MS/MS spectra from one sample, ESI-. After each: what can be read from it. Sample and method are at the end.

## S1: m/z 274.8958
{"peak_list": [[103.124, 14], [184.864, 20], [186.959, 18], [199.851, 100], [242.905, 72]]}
Reads as inorganic or metal-containing ion. Eluted at 1620 s. Collision energy 21.5.

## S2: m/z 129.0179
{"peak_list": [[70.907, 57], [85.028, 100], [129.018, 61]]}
Reads as inorganic or metal-containing ion. A better scan would help confirm this. The spectrum may be mixed. Eluted at 1618 s. Collision energy 21.5.

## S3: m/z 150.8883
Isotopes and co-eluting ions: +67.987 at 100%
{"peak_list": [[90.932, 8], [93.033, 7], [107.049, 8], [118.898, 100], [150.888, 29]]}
Reads as inorganic or metal-containing ion. A better scan would help confirm this. Eluted at 1616 s. Collision energy 21.5.

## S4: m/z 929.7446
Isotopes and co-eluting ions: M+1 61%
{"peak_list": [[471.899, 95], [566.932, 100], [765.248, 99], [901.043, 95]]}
Best ion formula, uncertain: C57H101O9-. A better scan would help confirm this. Some main peaks are unassigned, so the spectrum may be mixed. Eluted at 1616 s. Collision energy 21.5.

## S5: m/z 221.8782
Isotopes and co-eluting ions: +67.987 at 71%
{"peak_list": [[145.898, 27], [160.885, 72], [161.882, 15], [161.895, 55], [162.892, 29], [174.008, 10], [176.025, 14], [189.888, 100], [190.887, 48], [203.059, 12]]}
Reads as inorganic or metal-containing ion. Eluted at 1622 s. Collision energy 21.5.

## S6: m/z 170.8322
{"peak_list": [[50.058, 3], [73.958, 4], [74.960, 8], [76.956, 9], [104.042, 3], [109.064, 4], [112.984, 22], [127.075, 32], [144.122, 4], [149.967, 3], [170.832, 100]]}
Reads as inorganic or metal-containing ion. The spectrum may be mixed. Eluted at 1623 s. Collision energy 21.5.

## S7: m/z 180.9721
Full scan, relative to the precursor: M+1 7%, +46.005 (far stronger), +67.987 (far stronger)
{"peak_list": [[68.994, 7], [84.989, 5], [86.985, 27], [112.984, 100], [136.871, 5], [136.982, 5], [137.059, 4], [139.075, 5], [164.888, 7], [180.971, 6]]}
Reads as inorganic or metal-containing ion. Eluted at 1616 s. Collision energy 21.5.

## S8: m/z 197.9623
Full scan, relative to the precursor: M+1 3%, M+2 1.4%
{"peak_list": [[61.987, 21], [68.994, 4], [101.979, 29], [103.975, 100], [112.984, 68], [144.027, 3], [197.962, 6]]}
Reads as inorganic or metal-containing ion. Eluted at 1623 s. Collision energy 21.5.

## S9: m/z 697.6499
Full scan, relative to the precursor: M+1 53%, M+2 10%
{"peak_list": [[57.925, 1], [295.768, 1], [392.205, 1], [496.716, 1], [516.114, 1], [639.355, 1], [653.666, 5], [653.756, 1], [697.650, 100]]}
Reads as inorganic or metal-containing ion. Eluted at 1618 s. Collision energy 21.5.

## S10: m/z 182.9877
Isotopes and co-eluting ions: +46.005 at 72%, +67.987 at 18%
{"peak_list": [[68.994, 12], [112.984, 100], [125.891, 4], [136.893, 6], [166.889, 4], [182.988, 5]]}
Reads as inorganic or metal-containing ion. Eluted at 1618 s. Collision energy 21.5.

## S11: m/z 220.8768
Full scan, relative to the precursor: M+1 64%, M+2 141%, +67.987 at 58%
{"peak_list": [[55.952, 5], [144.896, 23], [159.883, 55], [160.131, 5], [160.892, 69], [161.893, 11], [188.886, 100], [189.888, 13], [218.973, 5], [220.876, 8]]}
Reads as inorganic or metal-containing ion. Eluted at 1621 s. Collision energy 21.5.

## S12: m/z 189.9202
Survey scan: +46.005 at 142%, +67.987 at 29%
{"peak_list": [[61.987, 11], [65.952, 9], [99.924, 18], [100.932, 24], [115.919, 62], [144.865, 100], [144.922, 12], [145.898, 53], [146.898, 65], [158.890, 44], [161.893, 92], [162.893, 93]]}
Reads as inorganic or metal-containing ion. Eluted at 1623 s. Collision energy 21.5.

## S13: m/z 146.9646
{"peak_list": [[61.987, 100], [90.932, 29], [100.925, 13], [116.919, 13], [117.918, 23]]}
Reads as inorganic or metal-containing ion. The spectrum may be mixed. Eluted at 1622 s. Collision energy 21.5.

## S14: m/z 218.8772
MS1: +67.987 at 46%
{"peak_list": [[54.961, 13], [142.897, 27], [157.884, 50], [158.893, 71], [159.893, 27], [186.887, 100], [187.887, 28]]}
Reads as inorganic or metal-containing ion. Eluted at 1619 s. Collision energy 21.5.

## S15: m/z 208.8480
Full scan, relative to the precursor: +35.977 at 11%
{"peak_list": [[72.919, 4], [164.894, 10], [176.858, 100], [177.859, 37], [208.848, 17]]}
Reads as inorganic or metal-containing ion. Eluted at 1615 s. Collision energy 21.5.

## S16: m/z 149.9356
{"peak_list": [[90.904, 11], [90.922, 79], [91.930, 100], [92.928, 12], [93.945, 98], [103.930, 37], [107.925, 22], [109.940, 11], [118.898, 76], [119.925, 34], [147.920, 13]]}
Reads as inorganic or metal-containing ion. Eluted at 1617 s. Collision energy 21.5.

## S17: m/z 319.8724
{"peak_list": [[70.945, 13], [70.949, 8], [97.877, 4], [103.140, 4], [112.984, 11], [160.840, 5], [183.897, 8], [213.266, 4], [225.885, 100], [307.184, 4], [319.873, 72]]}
Reads as inorganic or metal-containing ion. Eluted at 1617 s. Collision energy 21.5.

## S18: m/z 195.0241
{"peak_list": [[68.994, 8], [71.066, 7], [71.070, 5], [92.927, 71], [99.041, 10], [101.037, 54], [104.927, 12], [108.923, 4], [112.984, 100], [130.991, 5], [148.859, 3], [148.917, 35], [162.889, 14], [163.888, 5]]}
Reads as inorganic or metal-containing ion. The spectrum may be mixed. Eluted at 1623 s. Collision energy 21.5.

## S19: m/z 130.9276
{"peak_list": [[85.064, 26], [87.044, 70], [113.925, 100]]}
Reads as inorganic or metal-containing ion. A better scan would help confirm this. The spectrum may be mixed. Eluted at 1615 s. Collision energy 21.5.

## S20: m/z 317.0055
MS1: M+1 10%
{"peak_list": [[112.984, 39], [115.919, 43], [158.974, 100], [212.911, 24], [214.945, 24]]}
Reads as inorganic or metal-containing ion. Eluted at 1615 s. Collision energy 21.5.

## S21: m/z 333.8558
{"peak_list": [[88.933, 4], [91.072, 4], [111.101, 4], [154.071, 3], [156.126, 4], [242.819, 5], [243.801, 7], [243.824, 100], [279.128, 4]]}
Reads as inorganic or metal-containing ion. A better scan would help confirm this. Eluted at 1616 s. Collision energy 21.5.

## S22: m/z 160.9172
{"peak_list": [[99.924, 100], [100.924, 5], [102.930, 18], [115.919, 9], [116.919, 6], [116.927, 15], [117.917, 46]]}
Reads as inorganic or metal-containing ion. The spectrum may be mixed. Eluted at 1618 s. Collision energy 21.5.

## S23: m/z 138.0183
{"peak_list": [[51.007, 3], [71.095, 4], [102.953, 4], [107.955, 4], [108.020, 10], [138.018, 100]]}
Reads as inorganic or metal-containing ion. A better scan would help confirm this. Eluted at 1617 s. Collision energy 21.5.

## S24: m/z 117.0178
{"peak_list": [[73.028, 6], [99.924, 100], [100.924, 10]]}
Reads as inorganic or metal-containing ion. A better scan would help confirm this. The spectrum may be mixed. Eluted at 1616 s. Collision energy 21.5.

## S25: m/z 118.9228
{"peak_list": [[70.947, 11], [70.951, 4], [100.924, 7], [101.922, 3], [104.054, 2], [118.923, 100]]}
Reads as inorganic or metal-containing ion. The spectrum may be mixed. Eluted at 1619 s. Collision energy 21.5.

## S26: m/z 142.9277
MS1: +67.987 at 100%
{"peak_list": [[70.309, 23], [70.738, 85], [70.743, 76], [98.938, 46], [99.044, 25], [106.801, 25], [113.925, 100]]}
Reads as inorganic or metal-containing ion. Eluted at 1616 s. Collision energy 21.5.

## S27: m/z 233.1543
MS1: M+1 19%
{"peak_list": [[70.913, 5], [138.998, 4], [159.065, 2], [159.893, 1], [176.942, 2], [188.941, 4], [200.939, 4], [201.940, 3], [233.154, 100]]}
Reads as inorganic or metal-containing ion. Eluted at 1616 s. Collision energy 21.5.

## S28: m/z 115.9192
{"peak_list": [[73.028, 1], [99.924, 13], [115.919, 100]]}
Reads as inorganic or metal-containing ion. A better scan would help confirm this. Eluted at 1620 s. Collision energy 21.5.

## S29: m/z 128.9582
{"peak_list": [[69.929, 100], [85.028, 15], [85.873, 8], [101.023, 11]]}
Reads as inorganic or metal-containing ion. The spectrum may be mixed. Eluted at 1620 s. Collision energy 21.5.

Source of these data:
Species: Solanum lycopersicum
Instrument: Thermo Q Exactive Plus Orbitrap
Sample: extract: isopropanol/chloroform/methanol lipid extraction; treatment: control (no waterlogging); method: C30 reversed phase, negative mode; strain: Moneymaker; material: roots; chromatography: Reversed phase; Thermo Accucore C30 (150 x 2.1mm,2.6um)
Study: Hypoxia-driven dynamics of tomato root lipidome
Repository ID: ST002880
